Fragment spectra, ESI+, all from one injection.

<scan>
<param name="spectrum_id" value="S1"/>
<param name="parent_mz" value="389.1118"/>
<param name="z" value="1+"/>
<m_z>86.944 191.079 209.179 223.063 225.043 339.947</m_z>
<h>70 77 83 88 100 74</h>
<ion>"" "C8H10F3N2+" "" "C14H9NO2+•" "C13H7NO3+•" ""</ion>
</scan>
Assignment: Tentative composition C20H16F3N2O3+. A better scan would help confirm this. Confidence 0.83. tR 3 s.
Ranked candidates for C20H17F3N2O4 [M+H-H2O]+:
floctafenine, O=C(OCC(O)CO)c1ccccc1Nc1ccnc2c(C(F)(F)F)cccc12 27%
not listed 73%

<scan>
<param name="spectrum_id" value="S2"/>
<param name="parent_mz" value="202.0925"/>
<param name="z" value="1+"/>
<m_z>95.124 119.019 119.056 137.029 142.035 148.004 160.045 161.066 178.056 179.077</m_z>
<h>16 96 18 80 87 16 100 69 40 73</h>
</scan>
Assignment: Likely magnesium adduct ion: MgC7H16NO4+. Confidence 0.63. tR 2 s.

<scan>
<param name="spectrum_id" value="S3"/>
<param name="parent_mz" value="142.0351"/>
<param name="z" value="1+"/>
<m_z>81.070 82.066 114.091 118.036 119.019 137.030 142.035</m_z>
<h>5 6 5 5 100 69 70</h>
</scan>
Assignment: Likely magnesium adduct ion: MgC4H8NO3+. Confidence 0.64. tR 3 s.

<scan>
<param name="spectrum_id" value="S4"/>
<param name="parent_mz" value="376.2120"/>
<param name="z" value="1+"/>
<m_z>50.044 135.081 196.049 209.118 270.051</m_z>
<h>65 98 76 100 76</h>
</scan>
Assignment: [M+NH4]+ of C21H26O5, probably Bisphenol A (2,3-dihydroxypropyl) glycidyl ether, CC(C)(c1ccc(OCC(O)CO)cc1)c1ccc(OCC2CO2)cc1. Much of the strong signal is not assigned to this ion. tR 3 s.

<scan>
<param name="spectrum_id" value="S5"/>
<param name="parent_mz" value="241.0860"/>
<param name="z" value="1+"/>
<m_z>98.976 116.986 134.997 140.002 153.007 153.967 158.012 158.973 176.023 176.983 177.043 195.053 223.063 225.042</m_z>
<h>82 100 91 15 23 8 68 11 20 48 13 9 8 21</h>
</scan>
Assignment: Likely calcium adduct ion: CaC9H17N2O3+. Confidence 0.76. tR 2 s.

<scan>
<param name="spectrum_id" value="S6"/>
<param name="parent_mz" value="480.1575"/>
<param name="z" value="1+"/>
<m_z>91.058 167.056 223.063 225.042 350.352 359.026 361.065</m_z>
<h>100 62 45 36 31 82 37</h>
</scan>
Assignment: Reads as siloxane background ion. Confidence 0.95. tR 2 s.

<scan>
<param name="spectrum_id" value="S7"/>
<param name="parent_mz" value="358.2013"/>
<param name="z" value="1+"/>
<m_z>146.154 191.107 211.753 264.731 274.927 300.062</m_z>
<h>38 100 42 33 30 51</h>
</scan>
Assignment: Composition C21H28NO4+; not identified further. Much of the strong signal is not assigned to this ion. tR 2 s.

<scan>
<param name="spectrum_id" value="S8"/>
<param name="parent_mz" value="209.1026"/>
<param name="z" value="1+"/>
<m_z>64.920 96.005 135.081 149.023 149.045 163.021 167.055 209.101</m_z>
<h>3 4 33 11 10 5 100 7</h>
<ion>"" "" "" "" "C5H9O5+ loss of C3H8O" "" "C5H11O6+ loss of C3H6" "C8H17O6+ (precursor)"</ion>
</scan>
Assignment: Tentative composition C8H17O6+. Confidence 0.56. The spectrum may be mixed. tR 3 s.
Ranked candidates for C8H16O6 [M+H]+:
propan-2-yl (2S,3R,4R)-2,3,4,5-tetrahydroxypentanoate, CC(C)OC(=O)C(O)C(O)C(O)CO 19%
not listed 81%

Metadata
Sample origin: Homo sapiens
Instrument: Thermo Scientific Q Exactive Orbitrap
Study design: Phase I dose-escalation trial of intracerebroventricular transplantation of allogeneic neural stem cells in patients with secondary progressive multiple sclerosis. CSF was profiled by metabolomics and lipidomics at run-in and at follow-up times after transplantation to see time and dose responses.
Material: cerebrospinal fluid
Treatment: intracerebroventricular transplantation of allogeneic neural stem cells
Time: 12 months after transplantation
Clinical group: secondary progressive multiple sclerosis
Method: lipidomics positive mode
Project: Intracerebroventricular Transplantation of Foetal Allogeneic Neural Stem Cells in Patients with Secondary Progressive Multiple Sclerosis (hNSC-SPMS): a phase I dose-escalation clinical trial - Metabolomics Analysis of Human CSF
